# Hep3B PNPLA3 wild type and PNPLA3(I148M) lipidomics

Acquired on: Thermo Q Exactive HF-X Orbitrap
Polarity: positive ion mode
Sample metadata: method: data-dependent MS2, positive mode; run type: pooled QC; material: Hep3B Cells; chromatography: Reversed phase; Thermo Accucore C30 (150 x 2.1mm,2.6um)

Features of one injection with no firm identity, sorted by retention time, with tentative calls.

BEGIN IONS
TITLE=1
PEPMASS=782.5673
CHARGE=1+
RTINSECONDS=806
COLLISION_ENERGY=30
81.0702 8 C6H9+
86.0967 25 C5H12N+
95.0857 6 C7H11+
139.9613 4
146.9816 85 C2H5NaO4P+
184.0731 100
302.7813 8
302.8012 9
364.2932 4
364.7846 5
414.6663 4
414.6989 4
417.7880 5
429.9846 5
544.8354 4
577.5142 20
599.4996 24
702.0393 6
END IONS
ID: Tentative composition C42H82NNaO8P+. Likely class: Glycerophospholipids. (p = 0.79)

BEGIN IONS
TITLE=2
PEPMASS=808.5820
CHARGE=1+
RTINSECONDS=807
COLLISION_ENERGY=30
81.0702 5 C6H9+
86.0969 30 C5H12N+
95.0858 4
146.9816 100 C2H5NaO4P+
178.9493 3
184.0732 34
257.1567 3
264.2678 6
273.7663 3
302.7896 13
355.3536 3
373.4120 3
449.9579 3
455.1990 3
557.1721 3
603.5326 19 C37H72NaO4+
625.5156 35
701.3339 3
END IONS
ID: Tentative composition C44H84NNaO8P+. Likely class: Glycerophospholipids. (p = 0.77)

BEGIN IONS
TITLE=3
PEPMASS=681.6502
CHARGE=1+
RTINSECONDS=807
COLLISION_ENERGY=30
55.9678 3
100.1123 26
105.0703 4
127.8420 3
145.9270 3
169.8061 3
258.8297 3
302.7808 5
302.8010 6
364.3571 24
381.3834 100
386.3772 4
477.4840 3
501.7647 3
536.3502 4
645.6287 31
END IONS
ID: Composition C42H85N2O4+; not identified further.

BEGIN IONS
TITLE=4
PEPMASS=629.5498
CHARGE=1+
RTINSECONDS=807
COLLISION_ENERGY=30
55.0549 23 C4H7+
67.0547 55 C5H7+
67.9934 23
69.0704 32 C5H9+
71.0858 23 C5H11+
81.0702 71 C6H9+
83.0858 57 C6H11+
95.0857 72 C7H11+
97.1013 24 C7H13+
109.1011 61 C8H13+
121.1009 34 C9H13+
213.1554 100
258.8955 25
302.7862 37
313.9243 24
339.2879 37
355.8857 23
505.6706 25
END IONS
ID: Tentative composition C41H73O4+. (p = 0.74)

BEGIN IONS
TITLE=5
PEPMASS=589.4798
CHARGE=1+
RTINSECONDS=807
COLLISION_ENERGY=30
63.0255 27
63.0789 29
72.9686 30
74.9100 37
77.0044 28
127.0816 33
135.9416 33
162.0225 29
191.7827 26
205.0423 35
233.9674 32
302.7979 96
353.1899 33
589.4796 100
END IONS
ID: Tentative composition C35H66NaO5+. This ion alone may not settle the call. Some main peaks are unassigned, so the spectrum may be mixed.

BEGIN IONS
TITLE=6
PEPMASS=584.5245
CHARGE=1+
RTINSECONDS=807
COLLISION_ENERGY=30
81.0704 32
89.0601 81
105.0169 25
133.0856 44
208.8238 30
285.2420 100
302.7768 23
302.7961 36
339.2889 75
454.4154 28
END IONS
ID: Tentative composition C35H70NO5+.

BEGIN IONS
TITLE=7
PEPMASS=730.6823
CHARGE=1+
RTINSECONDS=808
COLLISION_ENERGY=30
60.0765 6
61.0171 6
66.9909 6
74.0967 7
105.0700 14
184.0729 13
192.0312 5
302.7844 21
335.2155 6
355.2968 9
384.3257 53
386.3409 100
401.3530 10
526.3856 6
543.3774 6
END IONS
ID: No formula scored well. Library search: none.

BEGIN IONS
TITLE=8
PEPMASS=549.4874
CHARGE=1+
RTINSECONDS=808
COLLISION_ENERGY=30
57.0703 46 C4H9+
67.0548 43 C5H7+
69.0705 51 C5H9+
71.0861 75 C5H11+
81.0703 42 C6H9+
83.0859 49 C6H11+
85.1015 43 C6H13+
95.0857 100 C7H11+
109.1010 49 C8H13+
141.1757 30
151.0547 27
184.8071 26
205.1779 28
224.0891 27
235.1378 30
302.7817 53
302.8015 53
351.0841 26
END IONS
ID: Tentative composition C35H65O4+. (p = 0.74)

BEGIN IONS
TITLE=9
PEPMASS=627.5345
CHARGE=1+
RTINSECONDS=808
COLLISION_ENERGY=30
57.0705 30 C4H9+
69.0705 17 C5H9+
71.0861 33 C5H11+
71.8802 15
73.9082 15
81.0703 29 C6H9+
85.1016 22 C6H13+
89.8710 15
91.0546 32 C7H7+
93.0704 31 C7H9+
95.0857 36 C7H11+
97.1016 15 C7H13+
114.9543 17
119.0856 31 C9H11+
270.1423 18
302.7876 100
302.9284 16
341.3040 36
END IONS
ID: Tentative composition C41H71O4+. The call may need more than this one scan. (p = 0.68)

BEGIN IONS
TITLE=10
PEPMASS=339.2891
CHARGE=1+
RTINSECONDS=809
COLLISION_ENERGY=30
57.0706 22 C4H9+
67.0548 19 C5H7+
69.0704 58 C5H9+
81.0703 51 C6H9+
83.0860 50 C6H11+
95.0858 40 C7H11+
97.1014 39 C7H13+
107.0858 30 C8H11+
109.1014 22 C8H13+
135.1167 33 C10H15+
144.8206 21
255.1564 19
285.9664 22
302.7961 32
321.9906 22
339.2890 100 C21H39O3+ (precursor)
END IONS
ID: Likely formula C21H40O4 ([M+H-H2O]+, ion C21H39O3+). Likely class: Glycerolipids. (p = 0.78)

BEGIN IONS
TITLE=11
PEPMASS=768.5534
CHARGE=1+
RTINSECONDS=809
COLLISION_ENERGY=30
57.0705 22 C4H9+
62.0422 13
67.0548 12 C5H7+
71.0861 23 C5H11+
81.0702 19 C6H9+
85.1016 23 C6H13+
91.0546 12 C7H7+
95.0858 37 C7H11+
97.1015 13 C7H13+
109.1013 22 C8H13+
121.1012 16 C9H13+
133.1013 13 C10H13+
184.0740 16 C5H15NO4P+
211.8660 20
211.8786 37
302.7958 16
341.3043 100
627.5336 29
END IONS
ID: Tentative composition C43H79NO8P+. Likely class: Glycerophospholipids. (p = 0.88)

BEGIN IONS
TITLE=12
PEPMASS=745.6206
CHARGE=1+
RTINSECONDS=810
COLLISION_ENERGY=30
67.0547 3
69.0704 3
71.0860 3
81.0701 4 C6H9+
83.0859 3
85.1016 3
86.0967 3
95.0856 7 C7H11+
97.1013 3
109.1013 3
123.1167 3
184.0730 100 C5H15NO4P+
302.7896 5
342.3068 3
384.3259 2
401.3520 2
604.5374 15
END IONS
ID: Probably SM 37:1;O2, C42H85N2O6P, as [M+H]+. (p = 0.73) The spectrum may be mixed.

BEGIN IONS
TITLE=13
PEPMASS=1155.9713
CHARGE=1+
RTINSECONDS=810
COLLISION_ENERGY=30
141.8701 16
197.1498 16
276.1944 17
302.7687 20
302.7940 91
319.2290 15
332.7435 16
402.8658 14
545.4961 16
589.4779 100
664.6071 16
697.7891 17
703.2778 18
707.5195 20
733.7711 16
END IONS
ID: Tentative composition C70H132NaO10+. This ion alone may not settle the call. Some main peaks are unassigned, so the spectrum may be mixed.

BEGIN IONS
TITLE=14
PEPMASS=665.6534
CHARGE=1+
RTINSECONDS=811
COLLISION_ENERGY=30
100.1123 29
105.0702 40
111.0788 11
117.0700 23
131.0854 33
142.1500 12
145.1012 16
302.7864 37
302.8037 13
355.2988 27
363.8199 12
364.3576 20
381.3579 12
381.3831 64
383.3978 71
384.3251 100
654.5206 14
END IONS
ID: Tentative composition C42H85N2O3+. The spectrum may be mixed.

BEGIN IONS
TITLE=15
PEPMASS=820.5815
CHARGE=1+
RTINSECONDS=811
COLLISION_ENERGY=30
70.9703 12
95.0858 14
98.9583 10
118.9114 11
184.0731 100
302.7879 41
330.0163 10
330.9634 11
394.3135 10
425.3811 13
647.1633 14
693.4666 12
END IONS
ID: Composition C47H83NO8P+; not identified further. This scan alone may not settle the call.
